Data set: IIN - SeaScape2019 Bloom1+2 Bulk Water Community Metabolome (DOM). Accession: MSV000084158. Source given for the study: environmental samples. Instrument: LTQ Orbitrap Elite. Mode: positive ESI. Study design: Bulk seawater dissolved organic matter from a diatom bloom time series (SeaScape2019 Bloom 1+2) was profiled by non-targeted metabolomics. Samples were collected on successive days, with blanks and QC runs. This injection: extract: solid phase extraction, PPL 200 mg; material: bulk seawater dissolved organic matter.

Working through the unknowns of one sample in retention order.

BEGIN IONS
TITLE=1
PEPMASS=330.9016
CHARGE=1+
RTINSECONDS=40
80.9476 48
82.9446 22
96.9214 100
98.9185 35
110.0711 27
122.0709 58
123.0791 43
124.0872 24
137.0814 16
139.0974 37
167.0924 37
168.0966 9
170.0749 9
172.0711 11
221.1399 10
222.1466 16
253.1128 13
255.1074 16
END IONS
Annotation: Reads as inorganic or metal-containing ion. A better scan would help confirm this.

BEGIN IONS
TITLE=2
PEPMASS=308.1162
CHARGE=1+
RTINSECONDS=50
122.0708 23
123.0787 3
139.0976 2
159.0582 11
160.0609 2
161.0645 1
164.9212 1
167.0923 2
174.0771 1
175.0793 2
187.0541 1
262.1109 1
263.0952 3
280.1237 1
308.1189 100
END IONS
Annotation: Losses from the precursor: CH3NO to 263.0952. Ranked ion formulas (unconfirmed): C13H18N5O2S+ (score 0.56, explains 66%). Top candidate: [M+H]+ of C13H17N5O2S. If C13H18N5O2S+: main product ions: 263.0952 C12H15N4OS+, 262.1109 C12H16N5S+, 174.0771 C8H8N5+, 167.0923 C7H11N4O+, 159.0582 C6H11N2OS+, 139.0976 C6H11N4+, 122.0708 C6H8N3+.

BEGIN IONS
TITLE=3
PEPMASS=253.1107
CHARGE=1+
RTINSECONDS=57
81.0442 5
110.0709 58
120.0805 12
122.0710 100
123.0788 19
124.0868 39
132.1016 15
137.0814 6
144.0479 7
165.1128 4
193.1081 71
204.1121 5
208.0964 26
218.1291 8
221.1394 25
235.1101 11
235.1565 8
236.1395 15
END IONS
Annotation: Fragments with one fitting formula: 137.0814 C6H9N4+, 124.0868 C6H10N3+, 122.0710 C6H8N3+, 120.0805 C8H10N+, 110.0709 C5H8N3+, 81.0442 C4H5N2+. Ranked ion formulas (unconfirmed): C11H17N4OS+ (score 0.29, explains 71%).

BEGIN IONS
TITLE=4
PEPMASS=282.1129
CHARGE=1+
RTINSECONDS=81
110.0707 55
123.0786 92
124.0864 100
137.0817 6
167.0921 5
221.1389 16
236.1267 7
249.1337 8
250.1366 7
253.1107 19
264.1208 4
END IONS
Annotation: Fragments with one fitting formula: 137.0817 C6H9N4+, 124.0864 C6H10N3+, 110.0707 C5H8N3+.

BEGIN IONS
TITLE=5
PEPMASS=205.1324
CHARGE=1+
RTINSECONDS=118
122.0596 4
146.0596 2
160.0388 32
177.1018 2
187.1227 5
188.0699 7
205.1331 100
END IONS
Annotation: Best ion formula, uncertain: C12H17N2O+.

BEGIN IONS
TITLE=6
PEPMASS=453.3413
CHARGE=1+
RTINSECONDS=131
98.9120 5
110.0712 7 C5H8N3+
122.0707 10 C6H8N3+
125.1582 5
167.1547 5 C10H19N2+
209.1641 10 C12H21N2O+
227.1748 100 C12H23N2O2+
375.1107 6
389.1308 13
390.1222 10
393.1253 13
403.1046 4
407.1413 9
417.1263 11
421.4861 6
435.1353 20
435.1776 10
450.2729 4
END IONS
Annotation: Best ion formula, uncertain: C24H45N4O4+.

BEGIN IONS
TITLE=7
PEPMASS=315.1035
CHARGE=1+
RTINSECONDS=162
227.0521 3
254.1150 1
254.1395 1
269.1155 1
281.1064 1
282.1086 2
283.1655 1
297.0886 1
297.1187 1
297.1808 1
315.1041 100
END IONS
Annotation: Best ion formula, uncertain: C12H20NaO8+.

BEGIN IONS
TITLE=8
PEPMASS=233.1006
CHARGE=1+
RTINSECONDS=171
57.0338 9 C3H5O+ (loss of C7H12O5)
113.0594 6 C6H9O2+ (loss of C4H8O4)
117.0542 100 C5H9O3+ (loss of C5H8O3)
173.0815 7
191.0922 8
233.0983 26
END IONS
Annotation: Best ion formula, uncertain: C10H17O6+. This spectrum alone may not be enough to confirm it.

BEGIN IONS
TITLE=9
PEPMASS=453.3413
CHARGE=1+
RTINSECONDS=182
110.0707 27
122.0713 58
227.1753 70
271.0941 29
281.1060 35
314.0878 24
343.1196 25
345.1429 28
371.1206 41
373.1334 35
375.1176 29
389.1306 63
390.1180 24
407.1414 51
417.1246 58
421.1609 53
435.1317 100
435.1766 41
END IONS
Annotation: Best ion formula, uncertain: C24H45N4O4+. A better scan would help confirm this.

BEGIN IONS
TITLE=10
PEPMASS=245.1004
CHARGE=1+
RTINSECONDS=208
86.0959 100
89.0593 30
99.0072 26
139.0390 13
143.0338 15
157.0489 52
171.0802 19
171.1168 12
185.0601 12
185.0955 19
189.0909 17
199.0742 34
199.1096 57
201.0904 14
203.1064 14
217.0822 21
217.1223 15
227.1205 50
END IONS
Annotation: Fragments with one fitting formula: 171.1168 C13H15+, 157.0489 C7H9O4+, 139.0390 C7H7O3+, 99.0072 C4H3O3+, 89.0593 C4H9O2+, 86.0959 C5H12N+.

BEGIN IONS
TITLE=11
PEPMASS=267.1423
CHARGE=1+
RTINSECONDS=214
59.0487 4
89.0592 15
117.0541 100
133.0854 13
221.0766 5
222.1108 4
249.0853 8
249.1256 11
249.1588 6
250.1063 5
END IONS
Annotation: Ranked ion formulas (unconfirmed): C11H23O7+ (score 0.54, explains 47%). Top candidate: [M+H]+ of C11H22O7. If C11H23O7+: main product ions: 133.0854 C6H13O3+, 117.0541 C5H9O3+, 89.0592 C4H9O2+, 59.0487 C3H7O+.

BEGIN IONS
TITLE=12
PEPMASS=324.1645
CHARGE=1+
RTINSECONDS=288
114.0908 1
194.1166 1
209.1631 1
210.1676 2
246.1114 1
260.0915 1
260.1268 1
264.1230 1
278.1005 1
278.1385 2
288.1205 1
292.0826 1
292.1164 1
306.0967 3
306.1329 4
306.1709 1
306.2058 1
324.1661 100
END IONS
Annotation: Reads as metal adduct ion.

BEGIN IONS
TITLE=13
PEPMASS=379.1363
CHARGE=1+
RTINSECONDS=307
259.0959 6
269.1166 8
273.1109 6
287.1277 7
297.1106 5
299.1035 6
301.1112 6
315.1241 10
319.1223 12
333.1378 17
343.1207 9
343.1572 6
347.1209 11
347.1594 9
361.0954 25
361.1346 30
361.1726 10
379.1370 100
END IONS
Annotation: Best ion formula, uncertain: C19H23O8+. This spectrum alone may not be enough to confirm it.

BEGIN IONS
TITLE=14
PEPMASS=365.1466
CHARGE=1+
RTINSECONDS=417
98.9836 16 H4O4P+
127.0152 56 C2H8O4P+
155.0464 90 C4H12O4P+ from *OP(=O)(OCC)OCC
183.0777 100 C6H16O4P+ (loss of C6H15O4P)
241.1218 5
245.1165 6
259.1330 7
269.1163 5
273.1106 6
287.1278 6
301.1436 10
305.1393 7
319.1182 5
319.1542 12
329.1378 10
333.1464 7
347.1127 7
347.1507 18
END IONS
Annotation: [2M+H]+ of C6H15O4P, probably Triethyl phosphate, CCOP(=O)(OCC)OCC. Class: Organic phosphoric acids and derivatives. Another ion of the same compound would help confirm this.

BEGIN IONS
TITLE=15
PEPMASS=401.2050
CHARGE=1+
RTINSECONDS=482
74.0596 3 C3H8NO+
135.0800 6 C9H11O+
161.0956 5 C11H13O+
173.0956 11 C12H13O+
190.1584 3 C13H20N+
234.1118 66 C13H16NO3+ (loss of C9H13NO2)
401.2061 100 precursor
END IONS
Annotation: C22H29N2O5+; most likely C22H28N2O5 as [M+H]+. No structure assigned.
Candidates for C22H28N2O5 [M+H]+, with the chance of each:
  CC(Cc1ccc(OCC2CNC(=O)O2)cc1)NCC(O)COc1ccccc1 (in silico) 0.20
  something else 0.80
